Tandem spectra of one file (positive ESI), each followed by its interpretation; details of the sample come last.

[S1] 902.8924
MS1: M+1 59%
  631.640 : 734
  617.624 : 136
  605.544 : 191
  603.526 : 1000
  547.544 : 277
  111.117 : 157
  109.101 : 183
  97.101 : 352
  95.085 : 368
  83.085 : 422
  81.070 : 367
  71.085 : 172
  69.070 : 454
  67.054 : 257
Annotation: Best ion formula, uncertain: C59H116NO4+. This ion alone may not settle the call. (p = 0.75). RT 642 s. CE 32.
Peaks:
- 67.054 C5H7+
- 69.070 C5H9+
- 71.085 C5H11+
- 81.070 C6H9+
- 83.085 C6H11+
- 95.085 C7H11+
- 97.101 C7H13+
- 109.101 C8H13+
- 111.117 C8H15+
- 547.544 C37H71O2+
- 617.624 C42H81O2+
- 631.640 C43H83O2+

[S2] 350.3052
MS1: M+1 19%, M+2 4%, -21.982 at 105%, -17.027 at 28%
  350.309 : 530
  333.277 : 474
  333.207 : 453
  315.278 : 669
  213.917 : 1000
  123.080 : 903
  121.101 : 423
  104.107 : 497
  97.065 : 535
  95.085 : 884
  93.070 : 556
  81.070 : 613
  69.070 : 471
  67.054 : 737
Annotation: Neutral losses: NH3 to 333.277. Fragments with one fitting formula: 104.107 C5H14NO+, 95.085 C7H11+, 93.070 C7H9+, 81.070 C6H9+, 69.070 C5H9+, 67.054 C5H7+. No formula scored well. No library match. RT 900 s. CE 32.

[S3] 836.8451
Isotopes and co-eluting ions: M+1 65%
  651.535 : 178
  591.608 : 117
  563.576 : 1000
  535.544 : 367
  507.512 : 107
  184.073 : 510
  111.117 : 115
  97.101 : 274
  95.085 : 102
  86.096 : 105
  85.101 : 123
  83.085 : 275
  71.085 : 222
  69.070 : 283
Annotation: Fragments with one fitting formula: 111.117 C8H15+, 97.101 C7H13+, 95.085 C7H11+, 86.096 C5H12N+, 85.101 C6H13+, 83.085 C6H11+, 71.085 C5H11+, 69.070 C5H9+. No formula scored well. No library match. RT 642 s. CE 32.

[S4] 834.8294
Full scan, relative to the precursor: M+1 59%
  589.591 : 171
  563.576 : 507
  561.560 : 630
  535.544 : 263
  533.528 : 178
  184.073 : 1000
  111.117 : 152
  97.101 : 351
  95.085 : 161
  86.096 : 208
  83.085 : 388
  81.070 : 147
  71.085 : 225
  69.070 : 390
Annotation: Fragments with one fitting formula: 111.117 C8H15+, 97.101 C7H13+, 95.085 C7H11+, 86.096 C5H12N+, 83.085 C6H11+, 81.070 C6H9+, 71.085 C5H11+, 69.070 C5H9+. No formula scored well. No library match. RT 634 s. CE 32.

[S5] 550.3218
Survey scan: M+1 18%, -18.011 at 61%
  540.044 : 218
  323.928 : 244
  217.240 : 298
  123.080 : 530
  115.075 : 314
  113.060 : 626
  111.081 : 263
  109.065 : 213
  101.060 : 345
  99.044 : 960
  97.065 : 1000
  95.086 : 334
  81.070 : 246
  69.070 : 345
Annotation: Fragments with one fitting formula: 113.060 C6H9O2+, 111.081 C7H11O+, 95.086 C7H11+, 81.070 C6H9+, 69.070 C5H9+. Formula candidates: C26H48NO11+, score 0.44. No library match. RT 862 s. CE 32.

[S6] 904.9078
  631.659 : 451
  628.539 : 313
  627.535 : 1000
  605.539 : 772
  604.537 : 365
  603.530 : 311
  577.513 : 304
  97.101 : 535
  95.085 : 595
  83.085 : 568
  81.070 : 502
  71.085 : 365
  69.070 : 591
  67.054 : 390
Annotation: Fragments with one fitting formula: 97.101 C7H13+, 95.085 C7H11+, 83.085 C6H11+, 81.070 C6H9+, 71.085 C5H11+, 69.070 C5H9+, 67.054 C5H7+. No formula scored well. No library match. The spectrum may be mixed. RT 651 s. CE 32.

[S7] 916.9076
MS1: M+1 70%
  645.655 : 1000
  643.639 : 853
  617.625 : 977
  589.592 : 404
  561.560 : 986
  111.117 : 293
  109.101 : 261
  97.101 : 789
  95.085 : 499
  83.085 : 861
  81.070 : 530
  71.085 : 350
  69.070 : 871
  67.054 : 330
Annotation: Fragments with one fitting formula: 111.117 C8H15+, 109.101 C8H13+, 97.101 C7H13+, 95.085 C7H11+, 83.085 C6H11+, 81.070 C6H9+, 71.085 C5H11+, 69.070 C5H9+, 67.054 C5H7+. No formula scored well. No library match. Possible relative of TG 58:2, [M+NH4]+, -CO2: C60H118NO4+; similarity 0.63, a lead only. RT 644 s. CE 32.

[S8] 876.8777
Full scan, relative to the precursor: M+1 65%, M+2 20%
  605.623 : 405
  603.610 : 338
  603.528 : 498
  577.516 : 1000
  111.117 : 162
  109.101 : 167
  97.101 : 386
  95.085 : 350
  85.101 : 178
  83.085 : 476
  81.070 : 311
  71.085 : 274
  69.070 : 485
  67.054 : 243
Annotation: Best ion formula, uncertain: C57H114NO4+. This ion alone may not settle the call. (p = 0.57). RT 643 s. CE 32.
Peaks:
- 67.054 C5H7+
- 69.070 C5H9+
- 71.085 C5H11+
- 81.070 C6H9+
- 83.085 C6H11+
- 85.101 C6H13+
- 95.085 C7H11+
- 97.101 C7H13+
- 109.101 C8H13+
- 111.117 C8H15+
- 603.610 C41H79O2+
- 605.623 C41H81O2+

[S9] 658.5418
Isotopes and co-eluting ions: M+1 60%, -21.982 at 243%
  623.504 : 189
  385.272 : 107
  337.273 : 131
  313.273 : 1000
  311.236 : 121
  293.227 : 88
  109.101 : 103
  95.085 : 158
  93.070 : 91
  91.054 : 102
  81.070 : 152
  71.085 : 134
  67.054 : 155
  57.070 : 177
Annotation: Best ion formula, uncertain: C41H72NO5+. RT 666 s. CE 32.
Peaks:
- 57.070 C4H9+
- 67.054 C5H7+
- 71.085 C5H11+
- 81.070 C6H9+
- 91.054 C7H7+
- 93.070 C7H9+
- 95.085 C7H11+
- 109.101 C8H13+
- 293.227 C22H29+
- 311.236 C22H31O+
- 313.273 C19H37O3+
- 337.273 C21H37O3+
- 385.272 C25H37O3+
- 623.504 C41H67O4+ (loss of H2O + NH3)

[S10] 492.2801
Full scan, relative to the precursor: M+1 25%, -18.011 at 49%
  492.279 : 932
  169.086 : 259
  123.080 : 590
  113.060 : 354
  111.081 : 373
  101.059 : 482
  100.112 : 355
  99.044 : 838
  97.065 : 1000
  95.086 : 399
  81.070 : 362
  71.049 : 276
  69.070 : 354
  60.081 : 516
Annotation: Formula candidates: C23H42NO10+, score 0.57; C27H42NO5S+, score 0.12. Assuming C23H42NO10+: fragment formulas: 169.086 C9H13O3+, 113.060 C6H9O2+, 111.081 C7H11O+, 101.059 C5H9O2+, 99.044 C5H7O2+, 97.065 C6H9O+, 95.086 C7H11+, 81.070 C6H9+, 71.049 C4H7O+, 69.070 C5H9+. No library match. RT 726 s. CE 32.

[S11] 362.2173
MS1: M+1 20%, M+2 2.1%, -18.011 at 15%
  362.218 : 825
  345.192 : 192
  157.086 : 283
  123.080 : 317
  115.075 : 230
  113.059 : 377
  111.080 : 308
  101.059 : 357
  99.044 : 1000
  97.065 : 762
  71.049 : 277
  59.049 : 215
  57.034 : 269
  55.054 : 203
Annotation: Best ion formula, uncertain: C17H32NO7+. (p = 0.56). RT 832 s. CE 32.
Chance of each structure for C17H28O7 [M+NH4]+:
- Monic acid A, CC(=CC(=O)O)CC1OCC(CC2OC2C(C)C(C)O)C(O)C1O (0.22)
- not listed (0.78)
Peaks:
- 55.054 C4H7+
- 57.034 C3H5O+
- 59.049 C3H7O+
- 71.049 C4H7O+
- 97.065 C6H9O+
- 99.044 C5H7O2+
- 101.059 C5H9O2+
- 111.080 C7H11O+
- 113.059 C6H9O2+
- 115.075 C6H11O2+
- 157.086 C8H13O3+
- 345.192 C17H29O7+ (loss of NH3)
- 362.218 C17H32NO7+ precursor

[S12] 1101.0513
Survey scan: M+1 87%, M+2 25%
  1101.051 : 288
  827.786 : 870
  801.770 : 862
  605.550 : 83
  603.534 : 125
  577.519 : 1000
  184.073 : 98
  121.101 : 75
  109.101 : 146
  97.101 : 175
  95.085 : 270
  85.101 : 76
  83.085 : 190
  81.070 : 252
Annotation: Composition C71H138NO6+; not identified further. (p = 0.99). RT 661 s. CE 32.
Peaks:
- 81.070 C6H9+
- 83.085 C6H11+
- 85.101 C6H13+
- 95.085 C7H11+
- 97.101 C7H13+
- 109.101 C8H13+
- 801.770 C53H101O4+
- 827.786 C55H103O4+
- 1101.051 C71H138NO6+ precursor

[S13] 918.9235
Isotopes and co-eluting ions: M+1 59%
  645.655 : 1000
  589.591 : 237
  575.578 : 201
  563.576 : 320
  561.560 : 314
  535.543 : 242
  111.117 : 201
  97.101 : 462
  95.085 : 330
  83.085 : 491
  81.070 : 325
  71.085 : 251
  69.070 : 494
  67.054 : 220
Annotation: Fragments with one fitting formula: 111.117 C8H15+, 97.101 C7H13+, 95.085 C7H11+, 83.085 C6H11+, 81.070 C6H9+, 71.085 C5H11+, 69.070 C5H9+, 67.054 C5H7+. No formula scored well. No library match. RT 653 s. CE 32.

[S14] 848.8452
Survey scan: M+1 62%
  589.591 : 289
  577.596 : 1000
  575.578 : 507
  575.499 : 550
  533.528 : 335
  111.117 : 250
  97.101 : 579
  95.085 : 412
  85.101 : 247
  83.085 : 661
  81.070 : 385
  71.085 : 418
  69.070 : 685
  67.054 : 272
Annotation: Best ion formula, uncertain: C55H110NO4+. This ion alone may not settle the call. (p = 0.64). RT 638 s. CE 32.
Peaks:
- 67.054 C5H7+
- 69.070 C5H9+
- 71.085 C5H11+
- 81.070 C6H9+
- 83.085 C6H11+
- 85.101 C6H13+
- 95.085 C7H11+
- 97.101 C7H13+
- 111.117 C8H15+
- 533.528 C36H69O2+
- 575.578 C39H75O2+
- 589.591 C40H77O2+

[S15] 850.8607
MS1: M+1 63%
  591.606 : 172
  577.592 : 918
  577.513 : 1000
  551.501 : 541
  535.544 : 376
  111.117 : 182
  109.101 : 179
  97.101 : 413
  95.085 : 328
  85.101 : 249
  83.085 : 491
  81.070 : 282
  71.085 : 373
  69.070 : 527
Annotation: Fragments with one fitting formula: 111.117 C8H15+, 109.101 C8H13+, 97.101 C7H13+, 95.085 C7H11+, 85.101 C6H13+, 83.085 C6H11+, 81.070 C6H9+, 71.085 C5H11+, 69.070 C5H9+. No formula scored well. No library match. RT 646 s. CE 32.

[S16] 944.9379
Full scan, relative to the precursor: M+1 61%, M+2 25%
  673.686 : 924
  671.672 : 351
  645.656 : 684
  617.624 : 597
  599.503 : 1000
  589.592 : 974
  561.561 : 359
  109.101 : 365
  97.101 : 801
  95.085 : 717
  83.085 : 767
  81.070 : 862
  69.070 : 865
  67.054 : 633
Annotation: Fragments with one fitting formula: 109.101 C8H13+, 97.101 C7H13+, 95.085 C7H11+, 83.085 C6H11+, 81.070 C6H9+, 69.070 C5H9+, 67.054 C5H7+. No formula scored well. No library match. RT 653 s. CE 32.

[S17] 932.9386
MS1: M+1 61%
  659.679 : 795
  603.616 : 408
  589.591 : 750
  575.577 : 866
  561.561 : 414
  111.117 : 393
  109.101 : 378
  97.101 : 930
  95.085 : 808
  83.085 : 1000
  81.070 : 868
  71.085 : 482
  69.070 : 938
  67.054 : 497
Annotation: Fragments with one fitting formula: 111.117 C8H15+, 109.101 C8H13+, 97.101 C7H13+, 95.085 C7H11+, 83.085 C6H11+, 81.070 C6H9+, 71.085 C5H11+, 69.070 C5H9+, 67.054 C5H7+. No formula scored well. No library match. RT 656 s. CE 32.

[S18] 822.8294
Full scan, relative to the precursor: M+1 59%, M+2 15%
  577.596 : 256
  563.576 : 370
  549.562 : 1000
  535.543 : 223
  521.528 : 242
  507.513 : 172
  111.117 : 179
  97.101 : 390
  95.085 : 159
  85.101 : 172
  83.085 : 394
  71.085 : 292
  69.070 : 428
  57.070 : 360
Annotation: Fragments with one fitting formula: 111.117 C8H15+, 97.101 C7H13+, 95.085 C7H11+, 85.101 C6H13+, 83.085 C6H11+, 71.085 C5H11+, 69.070 C5H9+, 57.070 C4H9+. No formula scored well. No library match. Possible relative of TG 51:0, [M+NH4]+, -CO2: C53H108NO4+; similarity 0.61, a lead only. RT 638 s. CE 32.

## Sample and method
Sample origin: Mus musculus
Acquired on: Thermo Q Exactive HF hybrid Orbitrap
Medium: standard chow diet
Material: liver
Title: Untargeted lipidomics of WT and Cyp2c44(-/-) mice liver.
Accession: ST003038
